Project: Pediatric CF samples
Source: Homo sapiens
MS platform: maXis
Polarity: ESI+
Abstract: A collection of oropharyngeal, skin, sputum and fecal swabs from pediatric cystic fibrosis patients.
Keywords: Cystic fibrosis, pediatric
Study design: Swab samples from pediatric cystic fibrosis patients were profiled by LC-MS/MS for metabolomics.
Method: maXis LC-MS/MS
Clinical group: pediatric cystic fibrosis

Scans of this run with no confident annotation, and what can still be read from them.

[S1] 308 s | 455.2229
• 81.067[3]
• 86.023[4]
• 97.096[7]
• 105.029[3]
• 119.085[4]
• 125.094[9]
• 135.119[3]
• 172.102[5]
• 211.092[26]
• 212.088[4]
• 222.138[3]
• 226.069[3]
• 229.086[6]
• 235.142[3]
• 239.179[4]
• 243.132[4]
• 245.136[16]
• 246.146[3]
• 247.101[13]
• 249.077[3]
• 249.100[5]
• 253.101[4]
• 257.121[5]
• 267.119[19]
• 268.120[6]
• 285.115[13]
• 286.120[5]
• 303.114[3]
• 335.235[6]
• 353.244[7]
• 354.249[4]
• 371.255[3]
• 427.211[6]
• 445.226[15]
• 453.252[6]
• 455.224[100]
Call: Ion formula probably C21H36NaO9+. Another ion of the same compound would help confirm this.

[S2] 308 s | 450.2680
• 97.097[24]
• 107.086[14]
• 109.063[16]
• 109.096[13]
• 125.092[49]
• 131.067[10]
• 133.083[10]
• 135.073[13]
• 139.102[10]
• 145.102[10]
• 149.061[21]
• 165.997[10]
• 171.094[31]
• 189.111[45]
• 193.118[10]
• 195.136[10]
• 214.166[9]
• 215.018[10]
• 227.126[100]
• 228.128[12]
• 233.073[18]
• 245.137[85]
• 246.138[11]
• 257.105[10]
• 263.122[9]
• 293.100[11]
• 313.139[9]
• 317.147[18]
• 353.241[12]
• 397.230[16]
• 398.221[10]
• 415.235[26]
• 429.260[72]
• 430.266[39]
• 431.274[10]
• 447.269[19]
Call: Ion formula probably C21H40NO9+.

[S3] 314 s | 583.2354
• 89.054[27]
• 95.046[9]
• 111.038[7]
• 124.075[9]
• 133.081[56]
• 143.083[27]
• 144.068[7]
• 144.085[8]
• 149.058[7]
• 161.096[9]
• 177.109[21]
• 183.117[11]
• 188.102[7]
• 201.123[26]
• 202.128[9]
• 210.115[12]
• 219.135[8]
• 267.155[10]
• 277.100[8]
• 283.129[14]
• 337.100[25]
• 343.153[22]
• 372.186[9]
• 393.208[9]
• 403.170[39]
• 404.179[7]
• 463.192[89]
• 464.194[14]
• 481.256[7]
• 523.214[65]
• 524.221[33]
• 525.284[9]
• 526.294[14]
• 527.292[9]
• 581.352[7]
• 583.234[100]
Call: Composition C26H40NaO13+; not identified further. This scan alone may not settle the call. Confidence 0.91.
Peak assignments: 583.234 C26H40NaO13+ precursor; 523.214 C24H36NaO11+ (C2H4O2 lost); 463.192 C22H32NaO9+ (C4H8O4 lost); 403.170 C20H28NaO7+ (C6H12O6 lost); 393.208 C16H34NaO9+ (C10H6O4 lost); 283.129 C16H20NaO3+; 277.100 C22H13+; 267.155 C13H24NaO4+; 219.135 C12H20NaO2+; 161.096 C11H13O+; 149.058 C9H9O2+; 95.046 C4H8NaO+

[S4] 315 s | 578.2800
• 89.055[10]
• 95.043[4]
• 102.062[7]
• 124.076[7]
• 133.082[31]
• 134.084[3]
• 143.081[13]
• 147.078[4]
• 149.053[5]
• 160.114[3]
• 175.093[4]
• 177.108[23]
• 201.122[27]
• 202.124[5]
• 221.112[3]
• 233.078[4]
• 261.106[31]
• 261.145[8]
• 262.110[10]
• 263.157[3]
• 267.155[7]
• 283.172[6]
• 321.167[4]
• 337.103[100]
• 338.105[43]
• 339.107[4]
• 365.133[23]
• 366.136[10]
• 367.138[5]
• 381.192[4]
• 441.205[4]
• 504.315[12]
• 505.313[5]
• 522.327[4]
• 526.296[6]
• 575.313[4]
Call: Ion formula probably C26H44NO13+. Another ion of the same compound would help confirm this.

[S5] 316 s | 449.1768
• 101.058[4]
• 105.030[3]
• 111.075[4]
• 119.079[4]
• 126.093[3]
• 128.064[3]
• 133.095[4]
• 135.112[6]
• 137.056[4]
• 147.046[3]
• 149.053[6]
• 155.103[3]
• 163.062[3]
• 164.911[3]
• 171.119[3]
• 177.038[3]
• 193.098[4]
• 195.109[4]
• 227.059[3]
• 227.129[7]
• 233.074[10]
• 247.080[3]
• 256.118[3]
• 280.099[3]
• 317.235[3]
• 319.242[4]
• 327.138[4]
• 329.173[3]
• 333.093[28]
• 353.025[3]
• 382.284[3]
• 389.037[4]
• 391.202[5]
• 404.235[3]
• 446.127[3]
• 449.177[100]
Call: Ion formula probably C21H30NaO9+. This scan alone may not settle the call.

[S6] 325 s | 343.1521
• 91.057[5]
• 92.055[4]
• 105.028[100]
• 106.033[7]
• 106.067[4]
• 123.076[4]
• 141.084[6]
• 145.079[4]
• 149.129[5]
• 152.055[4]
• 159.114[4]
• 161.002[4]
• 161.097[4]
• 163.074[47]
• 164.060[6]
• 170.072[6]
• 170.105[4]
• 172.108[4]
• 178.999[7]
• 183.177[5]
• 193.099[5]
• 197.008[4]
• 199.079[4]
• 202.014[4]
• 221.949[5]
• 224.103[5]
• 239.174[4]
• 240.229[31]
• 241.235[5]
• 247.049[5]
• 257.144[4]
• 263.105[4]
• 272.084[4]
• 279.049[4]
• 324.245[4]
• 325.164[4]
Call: Composition C20H23O5+; not identified further. Some main peaks are unassigned, so the spectrum may be mixed.

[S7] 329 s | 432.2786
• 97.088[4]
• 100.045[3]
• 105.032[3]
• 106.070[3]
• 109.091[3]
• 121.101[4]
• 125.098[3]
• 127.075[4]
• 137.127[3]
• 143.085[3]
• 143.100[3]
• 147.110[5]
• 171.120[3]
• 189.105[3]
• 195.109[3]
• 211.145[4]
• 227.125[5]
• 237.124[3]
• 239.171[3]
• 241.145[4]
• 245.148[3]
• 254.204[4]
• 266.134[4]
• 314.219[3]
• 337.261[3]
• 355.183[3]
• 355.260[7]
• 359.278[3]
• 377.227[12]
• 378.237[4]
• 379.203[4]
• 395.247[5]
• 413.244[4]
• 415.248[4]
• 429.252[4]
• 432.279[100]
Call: Fragments with one fitting formula: 143.085 C11H11+, 121.101 C9H13+.

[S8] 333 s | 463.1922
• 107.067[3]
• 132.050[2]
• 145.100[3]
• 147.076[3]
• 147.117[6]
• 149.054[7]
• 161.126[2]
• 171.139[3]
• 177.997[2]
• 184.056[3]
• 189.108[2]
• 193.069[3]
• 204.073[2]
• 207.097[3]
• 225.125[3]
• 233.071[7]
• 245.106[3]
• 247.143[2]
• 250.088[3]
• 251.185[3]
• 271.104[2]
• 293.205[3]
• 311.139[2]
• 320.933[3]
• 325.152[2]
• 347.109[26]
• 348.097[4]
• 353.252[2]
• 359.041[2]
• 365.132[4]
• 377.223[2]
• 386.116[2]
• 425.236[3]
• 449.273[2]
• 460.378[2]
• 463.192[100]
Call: Fragments with one fitting formula: 147.076 C5H11N2O3+, 145.100 C11H13+.
